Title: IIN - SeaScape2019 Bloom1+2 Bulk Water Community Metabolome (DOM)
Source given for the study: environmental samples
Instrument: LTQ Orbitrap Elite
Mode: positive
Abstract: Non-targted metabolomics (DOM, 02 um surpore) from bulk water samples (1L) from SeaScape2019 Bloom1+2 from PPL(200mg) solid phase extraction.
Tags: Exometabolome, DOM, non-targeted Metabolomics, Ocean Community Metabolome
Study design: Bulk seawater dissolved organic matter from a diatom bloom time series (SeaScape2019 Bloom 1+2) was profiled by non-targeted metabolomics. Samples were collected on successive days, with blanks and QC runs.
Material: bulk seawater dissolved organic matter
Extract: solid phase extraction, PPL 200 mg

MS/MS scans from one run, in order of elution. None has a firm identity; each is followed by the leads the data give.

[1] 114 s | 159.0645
57.0331:0.11 C3H5O+
61.0280:0.02 C2H5O2+ (loss of C5H6O2)
99.0434:0.02 C5H7O2+ (loss of C2H4O2)
117.0541:0.08 C5H9O3+ (loss of C2H2O)
128.9503:0.03
131.0852:0.02
135.9447:0.03
146.9607:0.05
153.9554:0.03
159.0647:1.00 C7H11O4+ (precursor)
Best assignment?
Likely formula C7H10O4 ([M+H]+, ion C7H11O4+).
Structure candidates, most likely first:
  Glyceryl diacetate, CC(=O)OCC(CO)OC(C)=O as [M+H-H2O]+: 0.07
  2-acetyloxyprop-1-enyl acetate, CC(=O)OC=C(C)OC(C)=O as [M+H]+: 0.05
  (3-acetyloxy-2-hydroxypropyl) acetate, CC(=O)OCC(O)COC(C)=O as [M+H-H2O]+: 0.04
  something else: 0.84

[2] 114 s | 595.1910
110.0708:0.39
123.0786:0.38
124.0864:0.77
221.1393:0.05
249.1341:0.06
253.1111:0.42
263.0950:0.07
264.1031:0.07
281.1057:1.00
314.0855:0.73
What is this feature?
Low-mass fragments fit 124.0864 C6H10N3+, 110.0708 C5H8N3+.

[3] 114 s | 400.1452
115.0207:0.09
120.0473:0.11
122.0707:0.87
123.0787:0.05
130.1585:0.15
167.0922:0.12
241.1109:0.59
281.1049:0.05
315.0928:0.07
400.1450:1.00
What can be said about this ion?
Low-mass fragments fit 167.0922 C7H11N4O+, 130.1585 C8H20N+, 122.0707 C6H8N3+.

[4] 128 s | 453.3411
122.0716:0.13 C6H8N3+
209.1653:0.10
227.1747:1.00 C12H23N2O2+
371.1166:0.08
375.1170:0.07
389.1360:0.08
393.1271:0.08
407.1475:0.07
417.1275:0.21
435.1384:0.31
What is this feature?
Ion formula probably C24H45N4O4+. A better scan would help confirm this.

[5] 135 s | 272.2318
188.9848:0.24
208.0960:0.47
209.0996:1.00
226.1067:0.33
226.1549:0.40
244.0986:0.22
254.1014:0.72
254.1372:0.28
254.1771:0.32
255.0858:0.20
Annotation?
Unassigned.

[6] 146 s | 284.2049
89.0591:0.54 C4H9O2+
103.0385:0.12 C4H7O3+
117.0541:0.13 C5H9O3+
133.0853:0.77 C6H13O3+
151.0960:0.11 C6H15O4+
177.1114:0.14
195.1219:0.08 C8H19O5+ (loss of C4H11NO)
196.0484:0.08
233.0325:0.15
239.1480:1.00 C10H23O6+ (loss of C2H7N)
What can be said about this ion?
[M+NH4]+ of C12H26O6; best candidate, uncertain: 3,6,9,12,15-Pentaoxaheptadecan-1-ol, CCOCCOCCOCCOCCOCCO. Class: Organooxygen compounds.
Structure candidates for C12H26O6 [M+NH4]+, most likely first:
  3,6,9,12,15-Pentaoxaheptadecan-1-ol, CCOCCOCCOCCOCCOCCO: 0.51
  something else: 0.49

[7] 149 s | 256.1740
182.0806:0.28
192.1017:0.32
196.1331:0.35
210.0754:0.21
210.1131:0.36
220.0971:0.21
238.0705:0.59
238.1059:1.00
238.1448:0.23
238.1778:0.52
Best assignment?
Not annotated.

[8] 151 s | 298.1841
87.0436:0.41 C4H7O2+
89.0592:0.37 C4H9O2+
103.0385:0.80 C4H7O3+
121.0854:0.40 C5H13O3+
131.0698:0.42 C6H11O3+
133.0855:0.76 C6H13O3+
207.1221:1.00 C9H19O5+ (loss of C3H9NO2)
235.1170:0.35 C10H19O6+ (loss of C2H9NO)
253.1285:0.79
280.0785:0.26
Identity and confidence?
Likely formula C12H24O7 ([M+NH4]+, ion C12H28NO7+).
Structure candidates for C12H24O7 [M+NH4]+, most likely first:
  CCOC(=O)COCCOCCOCCOCCO: 0.26
  something else: 0.74

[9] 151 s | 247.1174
174.1019:0.02 C10H12N3+ (loss of C2H3NO2)
199.1135:0.01
202.0969:0.12 C11H12N3O+ (loss of CH3NO)
215.0926:0.01 C11H11N4O+ (loss of CH4O)
219.1234:0.13 C11H15N4O+ (loss of CO)
229.1012:0.01
247.1191:1.00 C12H15N4O2+ (precursor)
Which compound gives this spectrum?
Likely formula C12H14N4O2 ([M+H]+, ion C12H15N4O2+).

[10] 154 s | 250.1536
160.0385:0.01
204.1008:0.01
205.0965:0.28 C11H13N2O2+ (loss of C2H7N)
232.0945:0.02
232.1299:0.01
250.1547:1.00 C13H20N3O2+ (precursor)
Which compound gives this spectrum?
Ion formula probably C13H20N3O2+.

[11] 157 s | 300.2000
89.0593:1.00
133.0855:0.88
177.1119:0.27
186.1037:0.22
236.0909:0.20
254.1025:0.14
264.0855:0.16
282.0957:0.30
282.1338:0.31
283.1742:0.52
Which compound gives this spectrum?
Losses from the precursor: NH3 to 283.1742. Low-mass fragments fit 89.0593 C4H9O2+.

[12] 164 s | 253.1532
72.0440:0.04
154.0858:0.10 C8H12NO2+ (loss of C5H9NO)
180.1013:0.07 C10H14NO2+ (loss of C3H7NO)
208.0961:1.00 C11H14NO3+ (loss of C2H7N)
226.1068:0.03
253.1537:0.13 C13H21N2O3+ (precursor)
What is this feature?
Likely formula C13H20N2O3 ([M+H]+, ion C13H21N2O3+).
Structure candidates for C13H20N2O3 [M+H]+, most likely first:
  COc1ccc(OC(=O)N(C)C)c(CN(C)C)c1: 0.06
  COc1ccc(CN(C)C)c(OC(=O)N(C)C)c1: 0.04
  something else: 0.90

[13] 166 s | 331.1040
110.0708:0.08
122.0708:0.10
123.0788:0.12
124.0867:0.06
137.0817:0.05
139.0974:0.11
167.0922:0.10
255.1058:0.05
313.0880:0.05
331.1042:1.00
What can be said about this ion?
Ion formula probably C15H20KN2O4+. This ion alone may not settle the call.

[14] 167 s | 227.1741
100.1116:0.60 C6H14N+
117.1383:0.01
209.1642:0.38 C12H21N2O+ (loss of H2O)
227.1747:1.00 C12H23N2O2+ (precursor)
What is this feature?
[M+H]+ of C12H22N2O2; best candidate, uncertain: 1,8-diazacyclotetradecane-2,7-dione, O=C1CCCCC(=O)NCCCCCCN1.
Structure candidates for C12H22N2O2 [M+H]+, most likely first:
  1,8-diazacyclotetradecane-2,7-dione, O=C1CCCCC(=O)NCCCCCCN1: 0.65
  something else: 0.35

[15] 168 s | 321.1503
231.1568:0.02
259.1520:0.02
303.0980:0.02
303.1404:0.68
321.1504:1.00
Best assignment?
Losses from the precursor: H2O to 303.1404. Ranked ion formulas (unconfirmed): C18H25O3S+ (score 0.20, explains 53%).

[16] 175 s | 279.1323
147.0912:1.00 C9H11N2+ (piece *n1cnc2cc(C)c(C)cc21)
261.1243:0.03
279.1328:0.23 C14H19N2O4+ (precursor)
Annotation?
Likely alpha-ribazole, Cc1cc2ncn(C3OC(CO)C(O)C3O)c2cc1C (C14H18N2O4, [M+H]+). Class: Nucleoside and nucleotide analogues.
Structure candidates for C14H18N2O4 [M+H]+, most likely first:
  alpha-ribazole, Cc1cc2ncn(C3OC(CO)C(O)C3O)c2cc1C: 0.79
  something else: 0.21

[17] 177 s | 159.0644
57.0331:0.11 C3H5O+
72.0439:0.03
114.0548:0.03
117.0541:0.08 C5H9O3+ (loss of C2H2O)
128.9504:0.03
131.0852:0.04
135.9452:0.02
146.9610:0.04
153.9555:0.02
159.0656:1.00 C7H11O4+ (precursor)
Best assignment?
Ion formula probably C7H11O4+.
Structure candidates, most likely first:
  Glyceryl diacetate, CC(=O)OCC(CO)OC(C)=O as [M+H-H2O]+: 0.07
  2-acetyloxyprop-1-enyl acetate, CC(=O)OC=C(C)OC(C)=O as [M+H]+: 0.05
  (3-acetyloxy-2-hydroxypropyl) acetate, CC(=O)OCC(O)COC(C)=O as [M+H-H2O]+: 0.04
  something else: 0.84

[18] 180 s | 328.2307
89.0592:0.77 C4H9O2+
103.0384:0.32 C4H7O3+
107.0698:0.11 C4H11O3+
133.0854:1.00 C6H13O3+
147.0648:0.08 C6H11O4+
177.1115:0.33 C8H17O4+
195.1221:0.08 C8H19O5+
239.1487:0.09 C10H23O6+ (loss of C4H11NO)
283.1742:0.84 C12H27O7+ (loss of C2H7N)
310.1299:0.10
Best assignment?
[M+NH4]+ of C14H30O7; best candidate, uncertain: CCOCCOCCOCCOCCOCCOCCO. Class: Organooxygen compounds.
Structure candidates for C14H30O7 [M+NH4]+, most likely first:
  CCOCCOCCOCCOCCOCCOCCO: 0.59
  something else: 0.41

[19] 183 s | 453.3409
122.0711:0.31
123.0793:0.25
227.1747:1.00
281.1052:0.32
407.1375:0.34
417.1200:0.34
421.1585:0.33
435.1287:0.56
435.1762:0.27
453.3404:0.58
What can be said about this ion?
Ion formula probably C24H45N4O4+. A better scan would help confirm this.

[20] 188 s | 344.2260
87.0436:0.12 C4H7O2+
89.0592:0.78 C4H9O2+
107.0700:0.09 C4H11O3+
133.0855:1.00 C6H13O3+
177.1116:0.26 C8H17O4+
281.0992:0.07
308.1128:0.09
309.0971:0.08
326.1216:0.07
327.1994:0.22 C14H31O8+ (loss of NH3)
Identity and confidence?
[M+NH4]+ of C14H30O8; probably heptaethylene glycol, OCCOCCOCCOCCOCCOCCOCCO or a near isomer.
Structure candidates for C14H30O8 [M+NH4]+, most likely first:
  heptaethylene glycol, OCCOCCOCCOCCOCCOCCOCCO: 0.14
  something else: 0.86

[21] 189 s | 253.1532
72.0440:0.04 C3H6NO+
154.0858:0.13 C8H12NO2+ (loss of C5H9NO)
180.1014:0.09 C10H14NO2+ (loss of C3H7NO)
208.0962:1.00 C11H14NO3+ (loss of C2H7N)
226.1066:0.03
253.1540:0.11 C13H21N2O3+ (precursor)
What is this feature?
Likely formula C13H20N2O3 ([M+H]+, ion C13H21N2O3+).
Structure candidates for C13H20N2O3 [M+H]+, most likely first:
  COc1ccc(OC(=O)N(C)C)c(CN(C)C)c1: 0.06
  COc1ccc(CN(C)C)c(OC(=O)N(C)C)c1: 0.04
  something else: 0.90

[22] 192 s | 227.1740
100.1116:0.49 C6H14N+
114.0908:0.01
139.0386:0.01
140.0420:0.01
157.0687:0.01
182.0524:0.02
185.0999:0.02
209.1642:0.32 C12H21N2O+ (loss of H2O)
227.1746:1.00 C12H23N2O2+ (precursor)
What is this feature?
[M+H]+ of C12H22N2O2; best candidate, uncertain: 1,8-diazacyclotetradecane-2,7-dione, O=C1CCCCC(=O)NCCCCCCN1.
Structure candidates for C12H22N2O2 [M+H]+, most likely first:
  1,8-diazacyclotetradecane-2,7-dione, O=C1CCCCC(=O)NCCCCCCN1: 0.63
  something else: 0.37

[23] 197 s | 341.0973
176.0562:0.14 C7H6N5O+
194.0665:0.02
269.1136:0.05 C13H13N6O+ (loss of C2O3)
295.0929:0.16 C14H11N6O2+ (loss of CH2O2)
299.0876:0.04
313.1034:1.00 C14H13N6O3+ (loss of CO)
341.0966:0.13 C15H13N6O4+ (precursor)
Identity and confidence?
[M+H]+ of C15H12N6O4; best candidate, uncertain: Nc1nc2ncc(CN(C=O)c3ccc(C(=O)O)cc3)nc2c(=O)[nH]1.
Structure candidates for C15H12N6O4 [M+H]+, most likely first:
  Nc1nc2ncc(CN(C=O)c3ccc(C(=O)O)cc3)nc2c(=O)[nH]1: 0.56
  Nc1nc2ncc(CNc3ccc(C(=O)C(=O)O)cc3)nc2c(=O)[nH]1: 0.05
  something else: 0.39

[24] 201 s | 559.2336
122.0707:0.19 C6H8N3+
149.0732:0.12 C5H13N2OS+
263.0873:0.12
270.1375:0.19 C11H20N5OS+
358.1353:0.07 C14H24N5O2S2+
411.1613:0.09
412.1456:0.26 C17H26N5O3S2+
429.1721:1.00 C17H29N6O3S2+
541.2248:0.10 C23H37N6O5S2+ (loss of H2O)
559.2348:0.46 C23H39N6O6S2+ (precursor)
Best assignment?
Likely formula C23H38N6O6S2 ([M+H]+, ion C23H39N6O6S2+).
Structure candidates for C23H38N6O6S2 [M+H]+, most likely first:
  CC(=C(CCO)SSCCNC(=O)CCNC(=O)C(O)C(C)(C)CO)N(C=O)Cc1cnc(C)nc1N (in silico): 0.10
  something else: 0.90

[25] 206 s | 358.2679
89.0592:0.09
103.0384:0.10 C4H7O3+
133.0854:0.11
227.1745:0.04 C12H23N2O2+ (piece *C(=O)CCCCCNC(=O)CCCCCN)
228.1585:0.08 C12H22NO3+ (piece *CCCCCC(=O)NCCCCCC(=O)O)
245.1850:0.19 C12H25N2O3+ (piece *NCCCCCC(=O)NCCCCCC(=O)O)
322.2475:0.04 C18H32N3O2+ (loss of 2 H2O)
340.2579:0.06 C18H34N3O3+ (loss of H2O)
341.2419:0.15 C18H33N2O4+ (loss of NH3)
358.2684:1.00 C18H36N3O4+ (precursor)
Annotation?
Likely 6-[6-(6-aminohexanoylamino)hexanoylamino]hexanoic acid, NCCCCCC(=O)NCCCCCC(=O)NCCCCCC(=O)O (C18H35N3O4, [M+H]+).
Structure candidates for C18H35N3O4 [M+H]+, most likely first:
  6-[6-(6-aminohexanoylamino)hexanoylamino]hexanoic acid, NCCCCCC(=O)NCCCCCC(=O)NCCCCCC(=O)O: 0.71
  something else: 0.29

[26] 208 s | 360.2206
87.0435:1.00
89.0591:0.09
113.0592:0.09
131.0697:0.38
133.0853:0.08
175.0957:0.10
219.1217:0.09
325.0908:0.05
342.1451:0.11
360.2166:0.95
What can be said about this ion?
Low-mass fragments fit 133.0853 C6H13O3+, 131.0697 C6H11O3+, 113.0592 C6H9O2+, 89.0591 C4H9O2+, 87.0435 C4H7O2+.

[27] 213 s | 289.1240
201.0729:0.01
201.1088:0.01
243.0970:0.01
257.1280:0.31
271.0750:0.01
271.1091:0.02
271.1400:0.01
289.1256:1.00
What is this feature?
Composition C11H22NaO7+; not identified further. This ion alone may not settle the call.

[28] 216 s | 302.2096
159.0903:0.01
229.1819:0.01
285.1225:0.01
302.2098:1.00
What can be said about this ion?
Ion formula probably C19H28NO2+.

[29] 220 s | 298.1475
103.0384:0.11 C4H7O3+
103.0748:0.17 C5H11O2+
117.0541:1.00 C5H9O3+
161.0804:0.08 C7H13O4+
234.1121:0.06
262.1068:0.06
280.0801:0.07
280.1168:0.16
280.1530:0.06
280.1892:0.05
Best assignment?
[M+NH4]+ of C11H20O8; best candidate, uncertain: COC(=O)COCCOCCOCCOCC(=O)O. Class: Carboxylic acids and derivatives.
Structure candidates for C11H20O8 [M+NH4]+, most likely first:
  COC(=O)COCCOCCOCCOCC(=O)O: 0.54
  something else: 0.46

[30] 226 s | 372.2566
87.0434:0.04 C4H7O2+
89.0592:0.66 C4H9O2+
103.0384:0.28 C4H7O3+
107.0698:0.08 C4H11O3+
133.0854:1.00 C6H13O3+
147.0646:0.08 C6H11O4+
177.1115:0.30 C8H17O4+
239.1480:0.06 C10H23O6+
283.1741:0.08 C12H27O7+ (loss of C4H11NO)
327.2002:0.37 C14H31O8+ (loss of C2H7N)
What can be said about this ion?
Likely formula C16H34O8 ([M+NH4]+, ion C16H38NO8+). Class: Organooxygen compounds.
Structure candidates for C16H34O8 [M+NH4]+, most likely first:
  CCOCCOCCOCCOCCOCCOCCOCCO: 0.30
  CCC(O)COCCOCCOCCOCCOCCOCCO: 0.05
  something else: 0.65

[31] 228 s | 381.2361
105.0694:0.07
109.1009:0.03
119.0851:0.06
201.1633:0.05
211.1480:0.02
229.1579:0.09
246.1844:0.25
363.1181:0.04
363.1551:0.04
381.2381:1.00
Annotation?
Ranked ion formulas (unconfirmed): C20H33N2O5+ (score 0.93, explains 56%). Top candidate: [M+H]+ of C20H32N2O5. Under C20H33N2O5+: fragment formulas: 246.1844 C16H24NO+, 229.1579 C16H21O+, 201.1633 C15H21+, 119.0851 C9H11+, 109.1009 C8H13+, 105.0694 C8H9+.

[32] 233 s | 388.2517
87.0436:0.05 C4H7O2+
89.0592:0.80 C4H9O2+ (piece *CCOCCO)
107.0697:0.07 C4H11O3+ (piece *OCCOCCO)
133.0854:1.00 C6H13O3+ (piece *CCOCCOCCO)
177.1116:0.29 C8H17O4+ (piece *CCOCCOCCOCCO)
327.2002:0.04 C14H31O8+ (piece *OCCOCCOCCOCCOCCOCCOCCO)
335.1120:0.04
353.1230:0.05
371.2260:0.10 C16H35O9+ (loss of NH3)
388.2510:0.15 C16H38NO9+ (precursor)
What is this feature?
Likely Octaethylene glycol, OCCOCCOCCOCCOCCOCCOCCOCCO (C16H34O9, [M+NH4]+). Class: Organooxygen compounds.
Structure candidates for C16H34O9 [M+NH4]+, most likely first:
  Octaethylene glycol, OCCOCCOCCOCCOCCOCCOCCOCCO: 0.89
  something else: 0.11

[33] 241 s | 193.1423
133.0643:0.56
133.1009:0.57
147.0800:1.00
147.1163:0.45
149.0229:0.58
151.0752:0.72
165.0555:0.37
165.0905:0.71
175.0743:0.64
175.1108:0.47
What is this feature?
No confident match or formula.

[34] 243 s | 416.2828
89.0591:0.77 C4H9O2+
103.0384:0.07 C4H7O3+
107.0697:0.07 C4H11O3+
133.0853:1.00 C6H13O3+
177.1115:0.35 C8H17O4+
327.2009:0.05 C14H31O8+ (loss of C4H11NO)
335.1127:0.06
363.1042:0.05
371.2260:0.22 C16H35O9+ (loss of C2H7N)
381.1174:0.06
What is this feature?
Likely formula C18H38O9 ([M+NH4]+, ion C18H42NO9+). Class: Organooxygen compounds.
Structure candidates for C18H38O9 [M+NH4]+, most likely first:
  3,6,9,12,15,18,21,24-octaoxahexacosan-1-ol, CCOCCOCCOCCOCCOCCOCCOCCOCCO: 0.41
  something else: 0.59
